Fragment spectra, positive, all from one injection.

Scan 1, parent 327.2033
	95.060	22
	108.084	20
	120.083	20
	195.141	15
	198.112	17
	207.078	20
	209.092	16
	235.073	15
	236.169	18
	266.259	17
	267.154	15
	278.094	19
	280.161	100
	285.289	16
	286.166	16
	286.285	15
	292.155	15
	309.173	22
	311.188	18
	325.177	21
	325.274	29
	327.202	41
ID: Ion formula probably C14H31O8+. A better scan would help confirm this. Some main peaks are unassigned, so the spectrum may be mixed. It comes off at 127 s.

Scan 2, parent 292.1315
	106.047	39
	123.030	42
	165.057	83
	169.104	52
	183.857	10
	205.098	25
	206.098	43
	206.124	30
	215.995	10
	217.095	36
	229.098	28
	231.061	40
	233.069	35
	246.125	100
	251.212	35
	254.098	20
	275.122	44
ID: Formula candidates: C12H23NO5P+ (score 0.09, explains 43%). It comes off at 117 s.

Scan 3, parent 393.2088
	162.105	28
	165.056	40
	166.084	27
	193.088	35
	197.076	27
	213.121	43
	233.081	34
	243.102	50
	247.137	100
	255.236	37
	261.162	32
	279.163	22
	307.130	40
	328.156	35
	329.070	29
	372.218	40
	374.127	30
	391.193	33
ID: Ion formula probably C16H34NaO9+. This ion alone may not settle the call. It comes off at 131 s.

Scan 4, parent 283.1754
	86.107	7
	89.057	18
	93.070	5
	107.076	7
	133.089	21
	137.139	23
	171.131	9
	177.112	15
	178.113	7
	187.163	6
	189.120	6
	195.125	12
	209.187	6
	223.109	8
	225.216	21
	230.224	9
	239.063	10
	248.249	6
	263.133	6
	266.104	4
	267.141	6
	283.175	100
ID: The ion is C12H27O7+. A better scan would help confirm this. It comes off at 128 s.

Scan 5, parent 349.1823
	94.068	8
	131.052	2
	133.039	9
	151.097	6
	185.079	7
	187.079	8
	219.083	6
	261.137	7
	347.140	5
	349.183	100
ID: Likely formula C18H22F2N4O ([M+H]+, ion C18H23F2N4O+). A better scan would help confirm this. It comes off at 118 s.
Peaks:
- 349.183 C18H23F2N4O+ precursor
- 187.079 C7H9F2N4+
- 94.068 C3H9FNO+

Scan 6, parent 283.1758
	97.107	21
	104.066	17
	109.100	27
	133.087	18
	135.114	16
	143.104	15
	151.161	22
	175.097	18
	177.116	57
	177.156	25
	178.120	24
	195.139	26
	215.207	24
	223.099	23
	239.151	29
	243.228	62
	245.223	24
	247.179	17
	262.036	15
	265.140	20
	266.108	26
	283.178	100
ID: The ion is C12H27O7+. A better scan would help confirm this. Some main peaks are unassigned, so the spectrum may be mixed. It comes off at 124 s.

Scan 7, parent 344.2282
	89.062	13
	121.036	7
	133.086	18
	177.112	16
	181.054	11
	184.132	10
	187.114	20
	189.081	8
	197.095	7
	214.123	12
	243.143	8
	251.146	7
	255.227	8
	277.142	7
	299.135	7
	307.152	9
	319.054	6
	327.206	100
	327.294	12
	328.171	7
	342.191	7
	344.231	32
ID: Tentatively heptaethylene glycol, OCCOCCOCCOCCOCCOCCOCCO (C14H30O8, [M+NH4]+). A better scan would help confirm this. It comes off at 134 s.
Peaks:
- 344.231 C14H34NO8+ precursor
- 327.206 C14H31O8+
- 187.114 C13H15O+
- 177.112 C8H17O4+
- 133.086 C6H13O3+
Possible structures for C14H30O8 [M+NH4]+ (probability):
- 0.57 heptaethylene glycol, OCCOCCOCCOCCOCCOCCOCCO
- 0.43 other

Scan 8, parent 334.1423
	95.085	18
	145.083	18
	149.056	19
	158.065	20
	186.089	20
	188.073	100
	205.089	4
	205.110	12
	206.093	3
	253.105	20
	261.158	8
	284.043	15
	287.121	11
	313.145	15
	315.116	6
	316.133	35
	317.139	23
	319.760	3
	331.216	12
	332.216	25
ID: Mass differences fit H2O to 316.133. Formula candidates: C13H24N3O5S+ (score 0.10, explains 58%). It comes off at 127 s.

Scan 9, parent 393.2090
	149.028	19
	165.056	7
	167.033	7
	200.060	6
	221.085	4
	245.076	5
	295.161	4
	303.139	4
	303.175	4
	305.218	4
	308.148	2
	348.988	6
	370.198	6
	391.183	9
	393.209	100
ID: The ion is C16H34NaO9+. This ion alone may not settle the call. It comes off at 127 s.

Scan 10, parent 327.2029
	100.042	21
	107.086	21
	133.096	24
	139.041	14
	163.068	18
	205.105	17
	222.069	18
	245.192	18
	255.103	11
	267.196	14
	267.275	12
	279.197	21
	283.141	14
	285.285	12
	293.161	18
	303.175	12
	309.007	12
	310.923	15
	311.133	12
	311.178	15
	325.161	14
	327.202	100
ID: Ion formula probably C14H31O8+. A better scan would help confirm this. Some main peaks are unassigned, so the spectrum may be mixed. It comes off at 131 s.

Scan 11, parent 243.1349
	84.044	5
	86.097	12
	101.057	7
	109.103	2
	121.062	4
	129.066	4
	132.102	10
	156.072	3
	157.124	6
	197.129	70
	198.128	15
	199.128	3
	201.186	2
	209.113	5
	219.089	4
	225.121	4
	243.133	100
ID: Tentatively Pyroglutamylleucine, CC(C)CC(NC(=O)C1CCC(=O)N1)C(=O)O or a related isomer (C11H18N2O4, [M+H]+). Likely class: Carboxylic acids and derivatives. It comes off at 135 s.
Peaks:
- 243.133 C11H19N2O4+ precursor
- 197.129 C10H17N2O2+
- 157.124 C9H17O2+
- 132.102 C6H14NO2+
- 129.066 C5H9N2O2+
- 121.062 C3H9N2O3+
- 86.097 C5H12N+
- 84.044 C4H6NO+
Possible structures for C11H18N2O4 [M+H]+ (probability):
- 0.43 Pyroglutamylleucine, CC(C)CC(NC(=O)C1CCC(=O)N1)C(=O)O
- 0.09 PyroglutamylIsoleucine, CCC(C)C(NC(=O)C1CCC(=O)N1)C(=O)O
- 0.48 other

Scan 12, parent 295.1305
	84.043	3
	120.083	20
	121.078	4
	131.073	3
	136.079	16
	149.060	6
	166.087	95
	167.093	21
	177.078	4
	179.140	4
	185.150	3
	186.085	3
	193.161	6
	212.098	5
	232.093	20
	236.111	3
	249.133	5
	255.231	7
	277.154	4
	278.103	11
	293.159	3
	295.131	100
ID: Tentatively Glutamylphenylalanine, NC(CCC(=O)NC(Cc1ccccc1)C(=O)O)C(=O)O (C14H18N2O5, [M+H]+). It comes off at 115 s.
Peaks:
- 295.131 C14H19N2O5+ precursor
- 278.103 C14H16NO5+
- 177.078 C7H13O5+
- 167.093 C6H15O5+
- 166.087 C9H12NO2+
- 149.060 C9H9O2+
- 121.078 C7H9N2+
Possible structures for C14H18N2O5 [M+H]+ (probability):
- 0.61 Glutamylphenylalanine, NC(CCC(=O)NC(Cc1ccccc1)C(=O)O)C(=O)O
- 0.04 4-amino-4-[(1-carboxy-2-phenylethyl)carbamoyl]butanoic acid, NC(CCC(=O)O)C(=O)NC(Cc1ccccc1)C(=O)O
- 0.35 other

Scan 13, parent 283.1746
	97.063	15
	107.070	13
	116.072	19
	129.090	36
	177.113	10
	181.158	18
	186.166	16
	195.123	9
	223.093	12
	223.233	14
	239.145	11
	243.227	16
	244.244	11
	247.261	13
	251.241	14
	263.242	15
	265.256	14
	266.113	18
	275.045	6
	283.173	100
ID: Low-mass fragments fit 116.072 C5H10NO2+, 107.070 C4H11O3+. It comes off at 122 s.

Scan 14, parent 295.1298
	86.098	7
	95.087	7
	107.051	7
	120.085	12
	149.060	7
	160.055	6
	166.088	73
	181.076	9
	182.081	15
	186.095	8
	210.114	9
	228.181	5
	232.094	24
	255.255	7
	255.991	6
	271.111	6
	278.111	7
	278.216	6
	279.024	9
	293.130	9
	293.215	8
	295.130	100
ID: Tentatively Glutamylphenylalanine, NC(CCC(=O)NC(Cc1ccccc1)C(=O)O)C(=O)O (C14H18N2O5, [M+H]+). Likely class: Carboxylic acids and derivatives. It comes off at 112 s.
Peaks:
- 295.130 C14H19N2O5+ precursor
- 210.114 C11H16NO3+
- 182.081 C9H12NO3+
- 166.088 C9H12NO2+
- 149.060 C9H9O2+
- 107.051 C7H7O+
- 95.087 C7H11+
Possible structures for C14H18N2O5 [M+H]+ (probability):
- 0.61 Glutamylphenylalanine, NC(CCC(=O)NC(Cc1ccccc1)C(=O)O)C(=O)O
- 0.39 other

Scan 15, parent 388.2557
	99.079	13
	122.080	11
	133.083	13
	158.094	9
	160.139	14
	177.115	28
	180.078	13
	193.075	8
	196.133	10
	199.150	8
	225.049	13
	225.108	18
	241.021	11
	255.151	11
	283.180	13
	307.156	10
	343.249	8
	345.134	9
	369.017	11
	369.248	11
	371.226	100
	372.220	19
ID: Ion formula probably C20H35N3NaO3+. A better scan would help confirm this. It comes off at 133 s.

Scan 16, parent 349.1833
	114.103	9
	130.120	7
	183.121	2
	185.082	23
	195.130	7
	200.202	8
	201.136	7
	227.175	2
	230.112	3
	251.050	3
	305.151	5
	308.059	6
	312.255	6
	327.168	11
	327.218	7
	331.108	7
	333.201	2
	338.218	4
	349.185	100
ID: The ion is C14H30NaO8+. This ion alone may not settle the call. It comes off at 125 s.

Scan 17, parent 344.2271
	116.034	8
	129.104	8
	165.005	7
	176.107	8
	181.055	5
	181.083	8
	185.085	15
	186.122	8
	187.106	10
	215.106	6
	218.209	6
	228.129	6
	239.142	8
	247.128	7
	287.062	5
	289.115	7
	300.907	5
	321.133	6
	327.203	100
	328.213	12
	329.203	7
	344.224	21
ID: Tentatively heptaethylene glycol, OCCOCCOCCOCCOCCOCCOCCO (C14H30O8, [M+NH4]+). A better scan would help confirm this. It comes off at 132 s.
Peaks:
- 327.203 C14H31O8+
- 176.107 C11H14NO+
Possible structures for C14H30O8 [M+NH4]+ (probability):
- 0.57 heptaethylene glycol, OCCOCCOCCOCCOCCOCCOCCO
- 0.43 other

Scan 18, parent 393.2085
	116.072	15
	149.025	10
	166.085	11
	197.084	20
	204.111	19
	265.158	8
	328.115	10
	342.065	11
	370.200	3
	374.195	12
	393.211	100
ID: The ion is C16H34NaO9+. This ion alone may not settle the call. It comes off at 123 s.

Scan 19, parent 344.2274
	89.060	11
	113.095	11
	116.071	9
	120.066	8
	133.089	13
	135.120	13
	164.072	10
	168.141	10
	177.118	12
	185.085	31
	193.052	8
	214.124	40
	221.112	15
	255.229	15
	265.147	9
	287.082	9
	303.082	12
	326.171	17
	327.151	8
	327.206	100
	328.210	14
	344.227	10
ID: Ion formula probably C14H34NO8+. A better scan would help confirm this. Some main peaks are unassigned, so the spectrum may be mixed. It comes off at 131 s.

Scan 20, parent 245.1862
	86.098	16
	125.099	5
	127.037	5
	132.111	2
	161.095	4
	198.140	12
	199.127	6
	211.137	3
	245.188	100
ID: The ion is C12H25N2O3+. A better scan would help confirm this. It comes off at 135 s.

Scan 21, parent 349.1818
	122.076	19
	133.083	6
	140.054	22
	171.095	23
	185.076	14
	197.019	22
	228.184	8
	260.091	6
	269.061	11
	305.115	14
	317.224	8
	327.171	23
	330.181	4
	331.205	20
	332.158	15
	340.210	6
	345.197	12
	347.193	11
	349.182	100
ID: Ion formula probably C18H23F2N4O+. A better scan would help confirm this. It comes off at 117 s.

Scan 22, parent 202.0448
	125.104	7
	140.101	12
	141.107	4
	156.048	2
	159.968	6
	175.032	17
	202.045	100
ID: Ion formula probably C10H8N3S+. A better scan would help confirm this. It comes off at 127 s.

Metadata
Organism or sample type: Homo sapiens
Mass spectrometer: maXis
Preparation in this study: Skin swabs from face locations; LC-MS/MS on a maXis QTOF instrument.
Time: day 14, 4 hours after use
Treatment: Colgate facial cleanser
Material: facial skin swab
Project: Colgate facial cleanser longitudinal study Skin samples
